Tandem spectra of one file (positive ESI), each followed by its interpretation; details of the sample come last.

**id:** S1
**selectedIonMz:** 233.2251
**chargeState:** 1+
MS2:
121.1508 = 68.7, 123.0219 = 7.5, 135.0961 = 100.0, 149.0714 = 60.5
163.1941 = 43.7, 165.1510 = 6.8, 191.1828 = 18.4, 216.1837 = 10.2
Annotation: The ion is C17H29+. A better scan would help confirm this. Some main peaks are unassigned, so the spectrum may be mixed. Retention time: 14.0 min.

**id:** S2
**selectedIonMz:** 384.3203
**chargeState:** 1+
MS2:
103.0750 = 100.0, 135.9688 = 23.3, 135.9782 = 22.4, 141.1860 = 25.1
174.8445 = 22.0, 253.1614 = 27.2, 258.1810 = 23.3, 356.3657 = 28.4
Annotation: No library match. Formula candidates: C21H42N3O3+ (score 0.09, explains 33%). Small ions: 103.0750 C5H11O2+. Retention time: 16.4 min.

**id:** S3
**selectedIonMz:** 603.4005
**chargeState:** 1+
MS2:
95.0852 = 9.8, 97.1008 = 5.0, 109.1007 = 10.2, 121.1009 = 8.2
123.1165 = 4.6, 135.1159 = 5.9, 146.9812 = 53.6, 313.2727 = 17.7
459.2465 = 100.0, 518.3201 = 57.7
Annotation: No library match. Formula: undetermined. Small ions: 135.1159 C10H15+, 121.1009 C9H13+, 109.1007 C8H13+, 97.1008 C7H13+, 95.0852 C7H11+. Retention time: 16.8 min.

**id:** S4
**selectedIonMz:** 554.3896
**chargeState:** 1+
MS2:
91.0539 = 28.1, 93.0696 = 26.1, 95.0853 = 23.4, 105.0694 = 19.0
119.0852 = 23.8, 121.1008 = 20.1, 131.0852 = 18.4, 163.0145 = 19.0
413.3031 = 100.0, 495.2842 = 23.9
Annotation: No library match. Formula: undetermined. Small ions: 131.0852 C10H11+, 121.1008 C9H13+, 119.0852 C9H11+, 105.0694 C8H9+, 95.0853 C7H11+, 93.0696 C7H9+, 91.0539 C7H7+. Retention time: 18.3 min.

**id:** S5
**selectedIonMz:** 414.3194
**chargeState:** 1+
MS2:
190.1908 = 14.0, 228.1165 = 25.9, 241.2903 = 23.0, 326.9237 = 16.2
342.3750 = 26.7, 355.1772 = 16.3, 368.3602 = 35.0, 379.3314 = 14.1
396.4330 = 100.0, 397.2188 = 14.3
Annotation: The ion is C23H44NO5+. A better scan would help confirm this. Retention time: 17.1 min.

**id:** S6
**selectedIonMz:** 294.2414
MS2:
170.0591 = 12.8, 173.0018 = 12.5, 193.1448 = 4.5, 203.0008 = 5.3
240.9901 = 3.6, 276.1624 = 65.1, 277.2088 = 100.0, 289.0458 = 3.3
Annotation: Best ion formula, uncertain: C18H32NO2+. Some main peaks are unassigned, so the spectrum may be mixed. Retention time: 15.4 min.

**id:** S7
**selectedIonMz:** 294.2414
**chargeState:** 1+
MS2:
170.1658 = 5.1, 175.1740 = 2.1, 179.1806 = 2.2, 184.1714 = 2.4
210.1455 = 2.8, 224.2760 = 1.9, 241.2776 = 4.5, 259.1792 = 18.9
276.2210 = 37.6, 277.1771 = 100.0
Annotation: The ion is C18H32NO2+. A better scan would help confirm this. Some main peaks are unassigned, so the spectrum may be mixed. Retention time: 16.5 min.

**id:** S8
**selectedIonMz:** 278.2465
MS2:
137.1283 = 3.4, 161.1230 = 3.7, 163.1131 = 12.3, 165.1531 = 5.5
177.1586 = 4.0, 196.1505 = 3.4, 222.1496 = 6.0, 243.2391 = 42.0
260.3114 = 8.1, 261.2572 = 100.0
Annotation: The ion is C18H32NO+. A better scan would help confirm this. Some main peaks are unassigned, so the spectrum may be mixed. Retention time: 17.6 min.

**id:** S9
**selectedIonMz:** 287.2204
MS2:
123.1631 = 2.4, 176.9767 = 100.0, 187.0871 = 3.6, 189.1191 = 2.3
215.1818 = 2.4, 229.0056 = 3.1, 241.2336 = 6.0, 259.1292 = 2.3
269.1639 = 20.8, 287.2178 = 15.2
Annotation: Best ion formula, uncertain: C16H31O4+. Another ion of the same compound would help confirm this. Some main peaks are unassigned, so the spectrum may be mixed. Retention time: 17.4 min.

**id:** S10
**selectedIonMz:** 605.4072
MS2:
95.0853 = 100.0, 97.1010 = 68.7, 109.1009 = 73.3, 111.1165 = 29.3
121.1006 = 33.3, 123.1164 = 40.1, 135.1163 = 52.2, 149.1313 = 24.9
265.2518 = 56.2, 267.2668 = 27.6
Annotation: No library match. Formula candidates: C41H53N2O2+ (score 0.14, explains 89%). Small ions: 135.1163 C10H15+, 123.1164 C9H15+, 121.1006 C9H13+, 111.1165 C8H15+, 109.1009 C8H13+, 97.1010 C7H13+, 95.0853 C7H11+. Retention time: 14.2 min.

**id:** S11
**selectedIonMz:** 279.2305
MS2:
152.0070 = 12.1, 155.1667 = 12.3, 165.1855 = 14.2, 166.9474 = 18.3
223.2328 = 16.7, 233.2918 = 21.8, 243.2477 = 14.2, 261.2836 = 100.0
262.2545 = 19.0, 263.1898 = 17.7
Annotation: The ion is C18H31O2+. A better scan would help confirm this. Some main peaks are unassigned, so the spectrum may be mixed. Retention time: 15.1 min.

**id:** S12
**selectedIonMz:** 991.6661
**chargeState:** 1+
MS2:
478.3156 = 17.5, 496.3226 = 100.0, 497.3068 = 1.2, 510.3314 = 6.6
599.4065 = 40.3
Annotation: The ion is C48H101N2O14P2+. A better scan would help confirm this. (p = 0.96). Retention time: 18.0 min.
Peak assignments: 510.3314 C28H49NO5P+; 478.3156 C27H44NO6+

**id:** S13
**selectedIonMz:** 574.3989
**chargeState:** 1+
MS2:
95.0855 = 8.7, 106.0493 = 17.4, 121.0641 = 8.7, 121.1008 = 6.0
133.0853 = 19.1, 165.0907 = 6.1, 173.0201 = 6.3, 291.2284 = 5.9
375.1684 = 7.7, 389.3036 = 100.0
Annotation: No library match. Formula: undetermined. Small ions: 121.1008 C9H13+, 106.0493 C3H8NO3+, 95.0855 C7H11+. Retention time: 15.7 min.

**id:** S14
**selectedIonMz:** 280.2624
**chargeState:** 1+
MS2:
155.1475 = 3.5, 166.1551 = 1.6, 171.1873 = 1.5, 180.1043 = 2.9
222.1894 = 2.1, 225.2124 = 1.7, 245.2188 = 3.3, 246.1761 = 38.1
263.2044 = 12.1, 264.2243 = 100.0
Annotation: The ion is C18H34NO+. A better scan would help confirm this. Some main peaks are unassigned, so the spectrum may be mixed. Retention time: 15.7 min.

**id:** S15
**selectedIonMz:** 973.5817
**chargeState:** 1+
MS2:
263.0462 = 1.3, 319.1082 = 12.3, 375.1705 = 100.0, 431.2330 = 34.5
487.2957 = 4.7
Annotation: Best ion formula, uncertain: C58H87O8P2+. (p = 0.83). Retention time: 13.6 min.
Possible structures for C29H43O4P [2M+H]+ (probability): CC(C)(C)c1cc2c(c(C(C)(C)C)c1)OP(=O)(O)Oc1c(cc(C(C)(C)C)cc1C(C)(C)C)C2: 30%; none of these: 70%
Peak assignments: 375.1705 C21H28O4P+; 319.1082 C17H20O4P+

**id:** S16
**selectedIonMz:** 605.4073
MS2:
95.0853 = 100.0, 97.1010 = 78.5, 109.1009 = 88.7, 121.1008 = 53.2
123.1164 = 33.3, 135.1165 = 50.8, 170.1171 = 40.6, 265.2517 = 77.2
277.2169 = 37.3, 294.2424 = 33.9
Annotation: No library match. Formula: undetermined. Small ions: 170.1171 C9H16NO2+, 135.1165 C10H15+, 123.1164 C9H15+, 121.1008 C9H13+, 109.1009 C8H13+, 97.1010 C7H13+, 95.0853 C7H11+. Retention time: 15.2 min.

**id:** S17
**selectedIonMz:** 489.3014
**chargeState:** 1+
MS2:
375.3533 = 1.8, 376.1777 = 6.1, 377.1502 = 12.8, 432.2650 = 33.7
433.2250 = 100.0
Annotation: Best ion formula, uncertain: C29H44O4P+. What was isolated is the M+2 isotope of that ion. Retention time: 14.6 min.

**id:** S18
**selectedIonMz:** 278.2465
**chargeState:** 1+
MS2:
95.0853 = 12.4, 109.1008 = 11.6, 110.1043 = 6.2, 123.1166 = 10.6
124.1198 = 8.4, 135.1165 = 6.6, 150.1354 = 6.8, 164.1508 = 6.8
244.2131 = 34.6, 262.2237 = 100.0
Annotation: The ion is C18H32NO+. A better scan would help confirm this. Some main peaks are unassigned, so the spectrum may be mixed. Retention time: 18.7 min.

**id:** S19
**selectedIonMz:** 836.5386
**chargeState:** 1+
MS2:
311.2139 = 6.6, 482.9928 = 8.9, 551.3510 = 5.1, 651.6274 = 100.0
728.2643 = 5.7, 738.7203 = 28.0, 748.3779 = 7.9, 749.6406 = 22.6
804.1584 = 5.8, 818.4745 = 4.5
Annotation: The ion is C46H79NO10P+. A better scan would help confirm this. Some main peaks are unassigned, so the spectrum may be mixed. Retention time: 14.5 min.

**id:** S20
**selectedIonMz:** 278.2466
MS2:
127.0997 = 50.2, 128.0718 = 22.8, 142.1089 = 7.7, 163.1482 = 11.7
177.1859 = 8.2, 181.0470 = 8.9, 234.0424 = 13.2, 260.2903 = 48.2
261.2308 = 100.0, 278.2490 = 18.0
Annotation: The ion is C18H32NO+. A better scan would help confirm this. Some main peaks are unassigned, so the spectrum may be mixed. Retention time: 16.5 min.

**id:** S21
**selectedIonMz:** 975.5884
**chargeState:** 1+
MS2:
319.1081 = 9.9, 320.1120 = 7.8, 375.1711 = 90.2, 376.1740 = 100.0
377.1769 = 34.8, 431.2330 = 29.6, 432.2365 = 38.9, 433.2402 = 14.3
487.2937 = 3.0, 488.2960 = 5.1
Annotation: Best ion formula, uncertain: C58H87O8P2+. What was isolated is the M+2 isotope of that ion. (p = 0.77). Retention time: 14.5 min.

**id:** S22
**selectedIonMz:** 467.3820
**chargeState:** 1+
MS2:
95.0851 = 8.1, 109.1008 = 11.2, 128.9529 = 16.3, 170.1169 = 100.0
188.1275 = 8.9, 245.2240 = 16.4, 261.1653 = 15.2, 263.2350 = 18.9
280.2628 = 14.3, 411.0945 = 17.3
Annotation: Best ion formula, uncertain: C27H51N2O4+. (p = 0.74). Retention time: 16.2 min.
Peak assignments: 280.2628 C18H34NO+; 263.2350 C18H31O+; 188.1275 C9H18NO3+; 170.1169 C9H16NO2+; 109.1008 C8H13+; 95.0851 C7H11+

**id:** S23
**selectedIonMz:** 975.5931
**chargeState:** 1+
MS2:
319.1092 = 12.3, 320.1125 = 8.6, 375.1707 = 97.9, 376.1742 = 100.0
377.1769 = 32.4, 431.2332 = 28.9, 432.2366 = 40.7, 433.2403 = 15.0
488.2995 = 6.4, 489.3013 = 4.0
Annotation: Best ion formula, uncertain: C58H87O8P2+. What was isolated is the M+2 isotope of that ion. Retention time: 15.5 min.

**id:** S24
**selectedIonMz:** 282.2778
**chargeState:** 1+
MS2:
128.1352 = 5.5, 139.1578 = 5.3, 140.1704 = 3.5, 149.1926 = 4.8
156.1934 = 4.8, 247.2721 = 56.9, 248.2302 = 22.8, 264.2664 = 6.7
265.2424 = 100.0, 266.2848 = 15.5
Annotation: Best ion formula, uncertain: C18H36NO+. Retention time: 15.2 min.

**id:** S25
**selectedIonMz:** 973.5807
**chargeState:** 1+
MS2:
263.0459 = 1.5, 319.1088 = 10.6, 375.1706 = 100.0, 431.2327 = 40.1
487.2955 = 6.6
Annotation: Best ion formula, uncertain: C58H87O8P2+. (p = 0.83). Retention time: 14.6 min.
Possible structures for C29H43O4P [2M+H]+ (probability): CC(C)(C)c1cc2c(c(C(C)(C)C)c1)OP(=O)(O)Oc1c(cc(C(C)(C)C)cc1C(C)(C)C)C2: 30%; none of these: 70%
Peak assignments: 375.1706 C21H28O4P+; 319.1088 C17H20O4P+

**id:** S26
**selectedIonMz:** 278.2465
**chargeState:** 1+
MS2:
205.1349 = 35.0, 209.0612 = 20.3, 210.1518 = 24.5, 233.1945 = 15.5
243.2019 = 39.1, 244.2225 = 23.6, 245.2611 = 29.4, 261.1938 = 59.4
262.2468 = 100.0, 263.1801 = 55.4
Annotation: The ion is C18H32NO+. A better scan would help confirm this. Some main peaks are unassigned, so the spectrum may be mixed. Retention time: 18.7 min.

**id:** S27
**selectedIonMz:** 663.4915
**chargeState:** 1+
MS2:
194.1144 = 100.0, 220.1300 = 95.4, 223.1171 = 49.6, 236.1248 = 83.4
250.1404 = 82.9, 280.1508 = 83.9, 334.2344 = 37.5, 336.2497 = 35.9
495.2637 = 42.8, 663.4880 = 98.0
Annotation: Best ion formula, uncertain: C36H68N2NaO7+. (p = 0.55). Retention time: 16.0 min.
Peak assignments: 663.4880 C36H68N2NaO7+ (precursor); 336.2497 C18H35NNaO3+; 334.2344 C18H33NNaO3+; 280.1508 C13H23NNaO4+; 250.1404 C12H21NNaO3+; 236.1248 C11H19NNaO3+; 223.1171 C9H19O6+; 220.1300 C11H19NNaO2+; 194.1144 C9H17NNaO2+

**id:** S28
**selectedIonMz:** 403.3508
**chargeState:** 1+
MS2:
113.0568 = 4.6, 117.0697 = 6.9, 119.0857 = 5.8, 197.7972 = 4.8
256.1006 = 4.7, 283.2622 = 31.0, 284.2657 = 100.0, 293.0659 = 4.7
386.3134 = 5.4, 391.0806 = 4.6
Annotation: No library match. Formula: undetermined. Small ions: 119.0857 C9H11+, 117.0697 C9H9+. Retention time: 18.7 min.

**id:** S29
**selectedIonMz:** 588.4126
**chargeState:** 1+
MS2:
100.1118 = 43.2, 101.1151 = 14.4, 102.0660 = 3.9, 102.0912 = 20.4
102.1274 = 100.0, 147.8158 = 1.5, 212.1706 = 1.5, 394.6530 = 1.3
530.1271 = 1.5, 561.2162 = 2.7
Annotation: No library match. Formula candidates: C37H54N3O3+ (score 0.30, explains 70%). Small ions: 102.1274 C6H16N+, 102.0912 C5H12NO+, 100.1118 C6H14N+. Retention time: 13.8 min.

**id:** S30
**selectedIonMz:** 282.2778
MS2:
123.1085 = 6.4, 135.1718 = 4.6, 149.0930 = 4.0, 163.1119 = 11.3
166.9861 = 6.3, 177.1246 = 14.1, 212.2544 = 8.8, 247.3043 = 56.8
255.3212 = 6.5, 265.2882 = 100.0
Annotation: Best ion formula, uncertain: C18H36NO+. Some main peaks are unassigned, so the spectrum may be mixed. Retention time: 16.9 min.

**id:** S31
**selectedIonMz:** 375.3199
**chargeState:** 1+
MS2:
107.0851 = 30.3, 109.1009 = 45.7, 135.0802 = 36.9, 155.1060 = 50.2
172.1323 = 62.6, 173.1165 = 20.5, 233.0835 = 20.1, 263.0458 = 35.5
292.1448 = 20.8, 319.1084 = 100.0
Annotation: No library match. Formula: undetermined. Small ions: 135.0802 C9H11O+, 109.1009 C8H13+, 107.0851 C8H11+. Retention time: 17.5 min.

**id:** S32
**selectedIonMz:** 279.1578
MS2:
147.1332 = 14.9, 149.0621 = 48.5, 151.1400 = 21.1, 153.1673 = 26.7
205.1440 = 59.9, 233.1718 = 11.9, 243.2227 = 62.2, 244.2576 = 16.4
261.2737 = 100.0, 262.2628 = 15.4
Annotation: The ion is C16H23O4+. A better scan would help confirm this. Some main peaks are unassigned, so the spectrum may be mixed. Retention time: 13.5 min.

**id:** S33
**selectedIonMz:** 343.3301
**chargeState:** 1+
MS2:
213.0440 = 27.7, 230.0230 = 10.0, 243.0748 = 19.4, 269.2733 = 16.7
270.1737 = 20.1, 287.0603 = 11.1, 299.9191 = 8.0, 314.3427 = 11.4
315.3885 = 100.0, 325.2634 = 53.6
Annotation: Best ion formula, uncertain: C20H43N2O2+. A better scan would help confirm this. Some main peaks are unassigned, so the spectrum may be mixed. Retention time: 16.9 min.

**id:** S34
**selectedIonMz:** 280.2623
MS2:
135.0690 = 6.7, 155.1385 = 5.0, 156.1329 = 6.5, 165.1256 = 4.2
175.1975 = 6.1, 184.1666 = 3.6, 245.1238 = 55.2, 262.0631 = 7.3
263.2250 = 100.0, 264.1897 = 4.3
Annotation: Best ion formula, uncertain: C18H34NO+. Retention time: 14.7 min.

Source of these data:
Sample origin: Mus musculus
Acquired on: LTQ Orbitrap Velos
Study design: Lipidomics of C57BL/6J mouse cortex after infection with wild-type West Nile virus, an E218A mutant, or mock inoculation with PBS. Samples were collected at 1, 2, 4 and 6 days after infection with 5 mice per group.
Treatment: mock (PBS)
Extract: MPLEx chloroform/methanol, lipid phase
Time: 6 days
Method: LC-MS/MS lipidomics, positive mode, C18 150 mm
Material: brain cortex
Strain: C57BL/6J
Dataset: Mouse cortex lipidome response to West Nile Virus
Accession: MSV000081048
